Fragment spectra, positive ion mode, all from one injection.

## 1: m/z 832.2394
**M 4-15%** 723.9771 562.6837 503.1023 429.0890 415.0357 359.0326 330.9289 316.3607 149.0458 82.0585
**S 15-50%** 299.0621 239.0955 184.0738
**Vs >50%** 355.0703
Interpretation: Likely siloxane background ion. Eluted at 24.9 min.

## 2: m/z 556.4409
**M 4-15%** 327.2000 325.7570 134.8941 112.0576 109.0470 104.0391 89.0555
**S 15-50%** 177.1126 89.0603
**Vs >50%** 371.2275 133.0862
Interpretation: Tentatively Octaethylene glycol monododecyl ether, CCCCCCCCCCCCOCCOCCOCCOCCOCCOCCOCCOCCO or a related isomer (C28H58O9, [M+NH4]+). Likely class: Organooxygen compounds. Eluted at 24.8 min.
Possible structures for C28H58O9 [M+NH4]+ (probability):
- Octaethylene glycol monododecyl ether, CCCCCCCCCCCCOCCOCCOCCOCCOCCOCCOCCOCCO, p=0.59
- not listed, p=0.41
Peak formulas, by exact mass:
- 371.2275 C16H35O9+
- 177.1126 C8H17O4+
- 133.0862 C6H13O3+
- 89.0603 C4H9O2+

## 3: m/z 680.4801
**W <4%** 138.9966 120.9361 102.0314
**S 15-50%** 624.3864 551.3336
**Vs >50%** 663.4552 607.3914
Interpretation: [M+NH4]+ of C42H63O4P; best candidate, uncertain: Tris(2,4-di-tert-butylphenyl)phosphate, CC(C)(C)c1ccc(OP(=O)(Oc2ccc(C(C)(C)C)cc2C(C)(C)C)Oc2ccc(C(C)(C)C)cc2C(C)(C)C)c(C(C)(C)C)c1. A better scan would help confirm this. Eluted at 24.8 min.
Possible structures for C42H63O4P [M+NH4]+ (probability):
- Tris(2,4-di-tert-butylphenyl)phosphate, CC(C)(C)c1ccc(OP(=O)(Oc2ccc(C(C)(C)C)cc2C(C)(C)C)Oc2ccc(C(C)(C)C)cc2C(C)(C)C)c(C(C)(C)C)c1, p=0.62
- not listed, p=0.38
Peak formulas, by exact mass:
- 663.4552 C42H64O4P+ (NH3 lost)
- 607.3914 C38H56O4P+ (C4H11N lost)

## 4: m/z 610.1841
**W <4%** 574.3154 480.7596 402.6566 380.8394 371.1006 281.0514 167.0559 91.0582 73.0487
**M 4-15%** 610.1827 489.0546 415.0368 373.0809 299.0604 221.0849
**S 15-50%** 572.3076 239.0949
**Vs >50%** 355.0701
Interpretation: Likely siloxane background ion. Eluted at 24.8 min.

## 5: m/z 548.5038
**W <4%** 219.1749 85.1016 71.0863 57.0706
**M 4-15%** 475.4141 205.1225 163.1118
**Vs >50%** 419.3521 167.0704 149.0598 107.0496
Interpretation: [M+NH4]+ of C35H62O3; probably Irganox 1076, CCCCCCCCCCCCCCCCCCOC(=O)CCc1cc(C(C)(C)C)c(O)c(C(C)(C)C)c1 or a near isomer. Likely class: Fatty Acyls. Eluted at 24.9 min.
Possible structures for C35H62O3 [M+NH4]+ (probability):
- Irganox 1076, CCCCCCCCCCCCCCCCCCOC(=O)CCc1cc(C(C)(C)C)c(O)c(C(C)(C)C)c1, p=0.73
- octadecyl 3-(2,3-ditert-butyl-4-hydroxyphenyl)propanoate, CCCCCCCCCCCCCCCCCCOC(=O)CCc1ccc(O)c(C(C)(C)C)c1C(C)(C)C, p=0.05
- not listed, p=0.22
Peak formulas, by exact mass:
- 475.4141 C31H55O3+ (C4H11N lost)
- 419.3521 C27H47O3+
- 205.1225 C13H17O2+
- 167.0704 C9H11O3+
- 163.1118 C11H15O+
- 149.0598 C9H9O2+
- 107.0496 C7H7O+

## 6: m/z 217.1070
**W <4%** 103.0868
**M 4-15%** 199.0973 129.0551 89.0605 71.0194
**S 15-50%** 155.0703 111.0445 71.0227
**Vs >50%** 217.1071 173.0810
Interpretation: [M+H]+ of C10H16O5; best candidate, uncertain: Lactone G (AA-DEG), O=C1CCCCC(=O)OCCOCCO1. A better scan would help confirm this. Eluted at 24.9 min.
Possible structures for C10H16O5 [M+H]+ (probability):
- Lactone G (AA-DEG), O=C1CCCCC(=O)OCCOCCO1, p=0.58
- not listed, p=0.42
Peak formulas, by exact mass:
- 217.1071 precursor
- 199.0973 C10H15O4+ (H2O lost)
- 173.0810 C8H13O4+ (C2H4O lost)
- 155.0703 C8H11O3+ (C2H6O2 lost)
- 129.0551 C6H9O3+ (C4H8O2 lost)
- 111.0445 C6H7O2+
- 89.0605 C4H9O2+

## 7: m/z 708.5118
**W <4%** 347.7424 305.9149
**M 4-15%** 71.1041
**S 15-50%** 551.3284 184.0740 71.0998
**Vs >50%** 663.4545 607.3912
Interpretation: Neutral losses: C2H7N to 663.4545. Tentative formulas, best first: C44H71NO4P+ (score 0.16, explains 73%). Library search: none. Eluted at 24.8 min.

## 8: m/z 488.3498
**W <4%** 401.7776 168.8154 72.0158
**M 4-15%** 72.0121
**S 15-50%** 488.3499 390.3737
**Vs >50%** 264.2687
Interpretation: Tentatively the lipid CerP 26:1;O2 (C26H52NO6P, [M+H-H2O]+). Eluted at 24.9 min.
Peak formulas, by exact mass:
- 488.3499 precursor
- 390.3737 C26H48NO+ (H3PO4 lost)
- 264.2687 C18H34N+

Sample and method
Mass spectrometer: Q Exactive
Preparation in this study: Mouse whole brain chloroform lipid extract diluted 3x; reverse phase LC, Q Exactive, positive electrospray, MS/MS with inclusion list at several collision energies.
Run type: standard
Method: reverse phase LC, Q Exactive, positive mode
Material: lipid standard mix
Study: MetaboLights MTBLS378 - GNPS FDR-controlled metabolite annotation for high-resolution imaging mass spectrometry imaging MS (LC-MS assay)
